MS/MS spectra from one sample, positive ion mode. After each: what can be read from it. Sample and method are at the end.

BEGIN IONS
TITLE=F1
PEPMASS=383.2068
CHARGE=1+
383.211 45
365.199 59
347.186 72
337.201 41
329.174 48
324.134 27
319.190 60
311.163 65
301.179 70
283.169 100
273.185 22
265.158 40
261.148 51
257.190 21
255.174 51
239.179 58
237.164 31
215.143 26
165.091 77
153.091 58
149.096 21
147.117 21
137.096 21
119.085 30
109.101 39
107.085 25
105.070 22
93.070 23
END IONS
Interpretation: Losses from the precursor: H2O to 365.199, 2 H2O to 347.186, 3 H2O to 329.174, CH2O2 + H2O to 319.190. Low-mass fragments fit 147.117 C11H15+, 119.085 C9H11+, 109.101 C8H13+, 107.085 C8H11+, 105.070 C8H9+, 93.070 C7H9+. Candidate ion formulas, none certain: C21H27N4O3+ (100% of fragment height). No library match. Retention 133 s.

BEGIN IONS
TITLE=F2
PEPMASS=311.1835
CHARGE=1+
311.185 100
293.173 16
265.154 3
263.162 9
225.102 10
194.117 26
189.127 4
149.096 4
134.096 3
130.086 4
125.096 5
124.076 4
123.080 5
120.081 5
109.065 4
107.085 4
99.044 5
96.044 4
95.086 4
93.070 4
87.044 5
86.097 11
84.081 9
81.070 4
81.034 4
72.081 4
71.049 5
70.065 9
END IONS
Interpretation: Losses from the precursor: H2O to 293.173. Low-mass fragments fit 134.096 C9H12N+, 120.081 C8H10N+, 107.085 C8H11+, 95.086 C7H11+, 93.070 C7H9+, 87.044 C4H7O2+, 86.097 C5H12N+, 84.081 C5H10N+, 81.070 C6H9+, 72.081 C4H10N+, 70.065 C4H8N+. Formula: undetermined. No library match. Retention 128 s.

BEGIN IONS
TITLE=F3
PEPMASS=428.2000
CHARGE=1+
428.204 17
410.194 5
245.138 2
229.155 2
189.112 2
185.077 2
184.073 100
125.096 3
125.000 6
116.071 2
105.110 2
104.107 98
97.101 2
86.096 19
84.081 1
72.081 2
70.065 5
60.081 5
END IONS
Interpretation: Likely the lipid LPC 9:1;O2 (C17H34NO9P, [M+H]+). Retention 132 s.
Assigned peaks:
- 60.081 C3H10N+
- 70.065 C4H8N+
- 86.096 C5H12N+
- 104.107 C5H14NO+
- 125.000 C2H6O4P+
- 184.073 C5H15NO4P+
- 410.194 C17H33NO8P+ loss of H2O
- 428.204 precursor

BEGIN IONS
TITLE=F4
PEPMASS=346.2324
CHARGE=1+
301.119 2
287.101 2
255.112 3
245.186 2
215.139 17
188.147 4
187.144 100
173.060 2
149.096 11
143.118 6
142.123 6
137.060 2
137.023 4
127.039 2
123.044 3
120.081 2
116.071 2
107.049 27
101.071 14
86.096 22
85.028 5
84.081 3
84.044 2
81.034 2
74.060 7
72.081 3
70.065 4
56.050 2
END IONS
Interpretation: C16H32N3O5+; most likely C16H31N3O5 as [M+H]+. No structure assigned. Likely class: Polypeptides. Retention 129 s.
Assigned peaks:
- 74.060 C3H8NO+
- 85.028 C4H5O2+
- 86.096 C5H12N+
- 101.071 C4H9N2O+
- 107.049 C7H7O+
- 142.123 C8H16NO+
- 143.118 C7H15N2O+
- 149.096 C10H13O+
- 187.144 C9H19N2O2+
- 215.139 C10H19N2O3+

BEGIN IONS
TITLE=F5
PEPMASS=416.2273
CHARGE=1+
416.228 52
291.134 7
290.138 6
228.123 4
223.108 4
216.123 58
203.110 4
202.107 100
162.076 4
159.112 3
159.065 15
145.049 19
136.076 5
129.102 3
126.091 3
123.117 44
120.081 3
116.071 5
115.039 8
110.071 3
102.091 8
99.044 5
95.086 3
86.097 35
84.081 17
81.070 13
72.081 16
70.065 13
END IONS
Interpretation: C20H34NO8+; most likely C20H33NO8 as [M+H]+. No structure assigned. This scan alone may not settle the call. Retention 133 s.
Assigned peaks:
- 70.065 C4H8N+
- 72.081 C4H10N+
- 81.070 C6H9+
- 84.081 C5H10N+
- 86.097 C5H12N+
- 99.044 C5H7O2+
- 102.091 C5H12NO+
- 115.039 C5H7O3+
- 116.071 C5H10NO2+
- 123.117 C9H15+
- 136.076 C8H10NO+
- 145.049 C6H9O4+
- 159.065 C7H11O4+
- 162.076 C6H12NO4+
- 202.107 C9H16NO4+
- 216.123 C10H18NO4+
- 416.228 precursor

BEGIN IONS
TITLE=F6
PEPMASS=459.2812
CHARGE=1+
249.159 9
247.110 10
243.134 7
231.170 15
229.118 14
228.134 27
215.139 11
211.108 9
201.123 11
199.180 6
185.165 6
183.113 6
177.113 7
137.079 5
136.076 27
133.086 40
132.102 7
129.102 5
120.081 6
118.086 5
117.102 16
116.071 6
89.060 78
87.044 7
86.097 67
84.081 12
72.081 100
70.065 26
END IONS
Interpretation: C21H39N4O7+; most likely C21H38N4O7 as [M+H]+. No structure assigned. Retention 134 s.
Assigned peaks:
- 70.065 C4H8N+
- 72.081 C4H10N+
- 84.081 C5H10N+
- 86.097 C5H12N+
- 87.044 C4H7O2+
- 89.060 C4H9O2+
- 116.071 C5H10NO2+
- 117.102 C5H13N2O+
- 118.086 C5H12NO2+
- 120.081 C8H10N+
- 129.102 C6H13N2O+
- 132.102 C6H14NO2+
- 136.076 C8H10NO+
- 183.113 C9H15N2O2+
- 185.165 C10H21N2O+
- 199.180 C11H23N2O+
- 201.123 C9H17N2O3+
- 211.108 C10H15N2O3+
- 215.139 C10H19N2O3+
- 228.134 C10H18N3O3+
- 229.118 C10H17N2O4+
- 231.170 C11H23N2O3+
- 243.134 C11H19N2O4+
- 249.159 C14H21N2O2+

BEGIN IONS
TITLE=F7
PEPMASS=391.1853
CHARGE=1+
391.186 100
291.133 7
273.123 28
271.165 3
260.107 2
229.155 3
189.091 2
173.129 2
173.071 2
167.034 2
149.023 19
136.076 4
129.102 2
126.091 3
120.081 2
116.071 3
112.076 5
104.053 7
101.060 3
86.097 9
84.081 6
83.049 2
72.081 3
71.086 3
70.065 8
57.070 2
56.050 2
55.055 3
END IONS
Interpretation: Candidate ion formulas, none certain: C20H27N2O6+ (94% of fragment height). The first would be C20H26N2O6 as [M+H]+. Assuming C20H27N2O6+: peaks explained: 291.133 C15H19N2O4+, 273.123 C15H17N2O3+, 271.165 C13H23N2O4+, 260.107 C18H14NO+, 229.155 C11H21N2O3+, 189.091 C12H13O2+, 173.129 C8H17N2O2+, 173.071 C10H9N2O+, 167.034 C8H7O4+, 149.023 C8H5O3+, 136.076 C8H10NO+, 129.102 C6H13N2O+, 126.091 C7H12NO+, 120.081 C8H10N+, 116.071 C5H10NO2+, 112.076 C6H10NO+, 101.060 C5H9O2+, 86.097 C5H12N+, 84.081 C5H10N+, 83.049 C5H7O+, 72.081 C4H10N+, 71.086 C5H11+, 70.065 C4H8N+, 57.070 C4H9+, 56.050 C3H6N+, 55.055 C4H7+. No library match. Retention 127 s.

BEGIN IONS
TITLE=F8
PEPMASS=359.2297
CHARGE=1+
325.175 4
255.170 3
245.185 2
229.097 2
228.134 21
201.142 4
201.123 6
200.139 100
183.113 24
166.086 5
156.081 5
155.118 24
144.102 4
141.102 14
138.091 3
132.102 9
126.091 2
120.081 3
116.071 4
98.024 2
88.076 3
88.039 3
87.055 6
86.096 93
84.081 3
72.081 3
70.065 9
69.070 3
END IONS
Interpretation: [M+H]+ of C16H30N4O5; a weak lead is Asn-Leu-Ile, CCC(C)C(NC(=O)C(CC(C)C)NC(=O)C(N)CC(N)=O)C(=O)O or something close to it. Likely class: Polypeptides. Retention 131 s.
Assigned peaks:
- 70.065 C4H8N+
- 86.096 C5H12N+
- 87.055 C3H7N2O+
- 132.102 C6H14NO2+
- 141.102 C7H13N2O+
- 144.102 C7H14NO2+
- 155.118 C8H15N2O+
- 156.081 C11H10N+
- 166.086 C9H12NO2+
- 183.113 C9H15N2O2+
- 200.139 C9H18N3O2+
- 201.123 C9H17N2O3+
- 228.134 C10H18N3O3+

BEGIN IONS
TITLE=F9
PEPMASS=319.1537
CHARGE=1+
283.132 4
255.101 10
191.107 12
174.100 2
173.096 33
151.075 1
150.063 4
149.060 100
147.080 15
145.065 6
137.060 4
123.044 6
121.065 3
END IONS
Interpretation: Tentative composition C18H23O5+. Retention 129 s.
Assigned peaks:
- 123.044 C7H7O2+
- 137.060 C8H9O2+
- 145.065 C10H9O+
- 147.080 C10H11O+
- 149.060 C9H9O2+
- 173.096 C12H13O+
- 191.107 C12H15O2+
- 255.101 C16H15O3+ loss of C2H8O2

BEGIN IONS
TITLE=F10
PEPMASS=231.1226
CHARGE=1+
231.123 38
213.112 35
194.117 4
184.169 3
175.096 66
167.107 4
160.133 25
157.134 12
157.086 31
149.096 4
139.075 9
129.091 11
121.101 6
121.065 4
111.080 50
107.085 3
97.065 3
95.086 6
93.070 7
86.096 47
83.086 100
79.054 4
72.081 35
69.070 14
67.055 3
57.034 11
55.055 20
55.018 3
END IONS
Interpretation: Losses from the precursor: H2O to 213.112, C6H10O5 to 69.070. Low-mass fragments fit 95.086 C7H11+, 93.070 C7H9+, 86.096 C5H12N+, 83.086 C6H11+, 72.081 C4H10N+, 69.070 C5H9+, 57.034 C3H5O+, 55.055 C4H7+. Formula: undetermined. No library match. Retention 135 s.

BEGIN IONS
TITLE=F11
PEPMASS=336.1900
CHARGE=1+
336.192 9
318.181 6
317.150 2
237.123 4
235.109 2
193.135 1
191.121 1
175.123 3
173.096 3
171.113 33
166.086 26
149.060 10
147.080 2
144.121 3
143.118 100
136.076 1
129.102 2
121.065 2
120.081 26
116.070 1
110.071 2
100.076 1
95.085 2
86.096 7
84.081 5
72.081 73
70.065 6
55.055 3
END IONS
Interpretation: [M+H]+ of C17H25N3O4; a weak lead is Ala-Val-Phe, CC(N)C(=O)NC(C(=O)NC(Cc1ccccc1)C(=O)O)C(C)C or something close to it. Likely class: Polypeptides. Retention 126 s.
Structure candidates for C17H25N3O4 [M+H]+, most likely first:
- Ala-Val-Phe, CC(N)C(=O)NC(C(=O)NC(Cc1ccccc1)C(=O)O)C(C)C, p=0.25
- Val-Ala-Phe, CC(NC(=O)C(N)C(C)C)C(=O)NC(Cc1ccccc1)C(=O)O, p=0.07
- none of these, p=0.68
Assigned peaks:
- 70.065 C4H8N+
- 72.081 C4H10N+
- 84.081 C5H10N+
- 86.096 C5H12N+
- 120.081 C8H10N+
- 143.118 C7H15N2O+
- 149.060 C9H9O2+
- 166.086 C9H12NO2+
- 171.113 C8H15N2O2+
- 237.123 C12H17N2O3+ loss of C5H9NO
- 318.181 C17H24N3O3+ loss of H2O
- 336.192 precursor

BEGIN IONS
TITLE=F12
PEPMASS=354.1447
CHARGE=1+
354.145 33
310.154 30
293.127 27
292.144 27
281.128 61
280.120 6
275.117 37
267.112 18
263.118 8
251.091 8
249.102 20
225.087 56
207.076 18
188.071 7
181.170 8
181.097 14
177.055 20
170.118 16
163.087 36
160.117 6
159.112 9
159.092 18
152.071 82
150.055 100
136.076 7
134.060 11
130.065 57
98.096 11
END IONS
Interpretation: C19H20N3O4+; most likely C19H19N3O4 as [M+H]+. No structure assigned. Retention 127 s.
Structure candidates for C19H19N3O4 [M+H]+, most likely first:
- Cc1ncc(CO)c(C2NC(C(=O)O)Cc3c2[nH]c2ccccc32)c1O, p=0.46
- Cc1ncc(CO)c(C=NC(Cc2c[nH]c3ccccc23)C(=O)O)c1O, p=0.09
- O=C(O)C1=CC(=CC=NC(Cc2c[nH]c3ccccc23)C(=O)O)CCN1, p=0.03
- none of these, p=0.42
Assigned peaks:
- 98.096 C6H12N+
- 130.065 C9H8N+
- 134.060 C8H8NO+
- 136.076 C8H10NO+
- 150.055 C8H8NO2+
- 152.071 C8H10NO2+
- 159.092 C10H11N2+
- 163.087 C9H11N2O+
- 177.055 C10H9O3+
- 181.097 C9H13N2O2+
- 188.071 C11H10NO2+
- 207.076 C10H11N2O3+
- 225.087 C10H13N2O4+
- 249.102 C16H13N2O+
- 263.118 C17H15N2O+ loss of C2H5NO3
- 267.112 C16H15N2O2+ loss of C3H5NO2
- 275.117 C18H15N2O+ loss of CH5NO3
- 281.128 C17H17N2O2+ loss of C2H3NO2
- 292.144 C18H18N3O+ loss of CH2O3
- 293.127 C18H17N2O2+ loss of CH3NO2
- 310.154 C18H20N3O2+ loss of CO2
- 354.145 precursor

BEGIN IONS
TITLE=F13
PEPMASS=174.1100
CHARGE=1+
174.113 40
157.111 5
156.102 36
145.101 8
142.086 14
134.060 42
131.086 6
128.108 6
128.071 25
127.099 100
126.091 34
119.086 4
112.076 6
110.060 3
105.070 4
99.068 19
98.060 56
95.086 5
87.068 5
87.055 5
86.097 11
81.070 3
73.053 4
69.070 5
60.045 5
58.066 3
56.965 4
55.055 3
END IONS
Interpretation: Formula: undetermined. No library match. Retention 130 s.

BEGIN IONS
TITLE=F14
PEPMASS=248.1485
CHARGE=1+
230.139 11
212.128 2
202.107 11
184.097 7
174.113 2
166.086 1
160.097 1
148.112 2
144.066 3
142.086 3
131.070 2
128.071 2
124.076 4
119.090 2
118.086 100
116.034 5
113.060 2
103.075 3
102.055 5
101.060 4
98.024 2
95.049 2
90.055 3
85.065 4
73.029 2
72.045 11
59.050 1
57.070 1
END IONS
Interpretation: Likely CCOC(=O)CCNC(=O)C(O)C(C)(C)CO (C11H21NO5, [M+H]+). Likely class: Carboxylic acids and derivatives. Retention 126 s.
Structure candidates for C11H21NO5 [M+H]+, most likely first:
- CCOC(=O)CCNC(=O)C(O)C(C)(C)CO, p=0.74
- none of these, p=0.26
Assigned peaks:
- 72.045 C3H6NO+
- 102.055 C4H8NO2+
- 116.034 C4H6NO3+
- 118.086 C5H12NO2+ (*NCCC(=O)OCC)
- 124.076 C7H10NO+
- 184.097 C9H14NO3+ loss of C2H8O2
- 202.107 C9H16NO4+ loss of C2H6O
- 230.139 C11H20NO4+ loss of H2O

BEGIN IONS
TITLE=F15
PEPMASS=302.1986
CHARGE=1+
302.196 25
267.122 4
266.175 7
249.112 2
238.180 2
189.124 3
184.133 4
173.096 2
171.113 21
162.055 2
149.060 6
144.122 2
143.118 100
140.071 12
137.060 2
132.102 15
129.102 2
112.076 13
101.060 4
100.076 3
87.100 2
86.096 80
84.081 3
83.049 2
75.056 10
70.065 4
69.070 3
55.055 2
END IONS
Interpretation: Low-mass fragments fit 86.096 C5H12N+, 75.056 C2H7N2O+. Candidate ion formulas, none certain: C14H29N3O2P+ (87% of fragment height). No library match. Retention 132 s.

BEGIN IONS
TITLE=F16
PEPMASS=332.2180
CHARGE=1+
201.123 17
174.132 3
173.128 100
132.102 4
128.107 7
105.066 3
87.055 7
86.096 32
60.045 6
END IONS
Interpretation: [M+H]+ of C15H29N3O5; a weak lead is Ser-Ile-Leu, CCC(C)C(NC(=O)C(N)CO)C(=O)NC(CC(C)C)C(=O)O or something close to it. Likely class: Carboxylic acids and derivatives. Retention 131 s.
Structure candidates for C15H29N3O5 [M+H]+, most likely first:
- Ser-Ile-Ile, CCC(C)C(NC(=O)C(NC(=O)C(N)CO)C(C)CC)C(=O)O, p=0.16
- Ser-Ile-Leu, CCC(C)C(NC(=O)C(N)CO)C(=O)NC(CC(C)C)C(=O)O, p=0.10
- Ser-Leu-Leu, CC(C)CC(NC(=O)C(CC(C)C)NC(=O)C(N)CO)C(=O)O, p=0.04
- Ser-Leu-Ile, CCC(C)C(NC(=O)C(CC(C)C)NC(=O)C(N)CO)C(=O)O, p=0.04
- none of these, p=0.66
Assigned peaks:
- 60.045 C2H6NO+
- 86.096 C5H12N+
- 87.055 C3H7N2O+
- 128.107 C7H14NO+
- 173.128 C8H17N2O2+
- 201.123 C9H17N2O3+

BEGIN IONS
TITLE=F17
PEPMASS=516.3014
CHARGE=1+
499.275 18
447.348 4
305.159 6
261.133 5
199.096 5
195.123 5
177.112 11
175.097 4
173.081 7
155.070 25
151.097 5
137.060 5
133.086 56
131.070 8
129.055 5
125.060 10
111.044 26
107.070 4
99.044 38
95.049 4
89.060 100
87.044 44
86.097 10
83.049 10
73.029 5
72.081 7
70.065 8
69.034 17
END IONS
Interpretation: Tentative composition C22H46NO12+. Retention 131 s.
Structure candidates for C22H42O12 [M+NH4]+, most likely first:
- OCCOCCOCCOCCOC1COC2C(OCCOCCOCCOCCO)COC12, p=0.28
- O=C(CCCCC(=O)OCCOCCOCCOCCO)OCCOCCOCCOCCO, p=0.06
- OCCOCCOCCOCCOCCOC1COC2C(OCCOCCOCCO)COC12 (in silico), p=0.03
- none of these, p=0.63
Assigned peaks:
- 69.034 C4H5O+
- 73.029 C3H5O2+
- 83.049 C5H7O+
- 87.044 C4H7O2+
- 89.060 C4H9O2+
- 95.049 C6H7O+
- 99.044 C5H7O2+
- 107.070 C4H11O3+
- 111.044 C6H7O2+
- 125.060 C7H9O2+
- 129.055 C6H9O3+
- 131.070 C6H11O3+
- 137.060 C8H9O2+
- 151.097 C6H15O4+
- 155.070 C8H11O3+
- 173.081 C8H13O4+
- 175.097 C8H15O4+
- 177.112 C8H17O4+
- 195.123 C8H19O5+
- 199.096 C10H15O4+
- 261.133 C12H21O6+
- 499.275 C22H43O12+ loss of NH3

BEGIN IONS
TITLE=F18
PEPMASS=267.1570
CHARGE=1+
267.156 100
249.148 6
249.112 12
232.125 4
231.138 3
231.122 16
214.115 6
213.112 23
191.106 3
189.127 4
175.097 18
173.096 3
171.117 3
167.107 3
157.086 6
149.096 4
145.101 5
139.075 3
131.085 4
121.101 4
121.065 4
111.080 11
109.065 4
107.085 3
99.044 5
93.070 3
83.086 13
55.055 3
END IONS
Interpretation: Losses from the precursor: H2O to 249.148. Low-mass fragments fit 145.101 C11H13+, 131.085 C10H11+, 107.085 C8H11+, 93.070 C7H9+, 83.086 C6H11+, 55.055 C4H7+. Formula: undetermined. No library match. Retention 135 s.

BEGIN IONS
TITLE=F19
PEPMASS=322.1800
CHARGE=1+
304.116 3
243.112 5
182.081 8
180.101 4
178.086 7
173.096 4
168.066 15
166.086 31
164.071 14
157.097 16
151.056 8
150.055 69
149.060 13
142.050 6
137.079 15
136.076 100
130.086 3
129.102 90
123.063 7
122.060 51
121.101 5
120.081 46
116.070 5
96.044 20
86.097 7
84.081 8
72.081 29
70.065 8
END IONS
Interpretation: Low-mass fragments fit 120.081 C8H10N+, 86.097 C5H12N+, 84.081 C5H10N+, 72.081 C4H10N+, 70.065 C4H8N+. Candidate ion formulas, none certain: C13H28N3O4S+ (94% of fragment height). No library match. Retention 128 s.

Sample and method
Source: Homo sapiens
Acquired on: Q Exactive
Study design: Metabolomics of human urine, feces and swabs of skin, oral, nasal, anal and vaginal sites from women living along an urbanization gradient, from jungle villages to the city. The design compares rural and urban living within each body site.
Material: feces
Method: C18 positive ESI, Q Exactive
Extract: ethanol-water (9:1)
Clinical group: healthy
Project: Amerindians UrbanizationGradient
MassIVE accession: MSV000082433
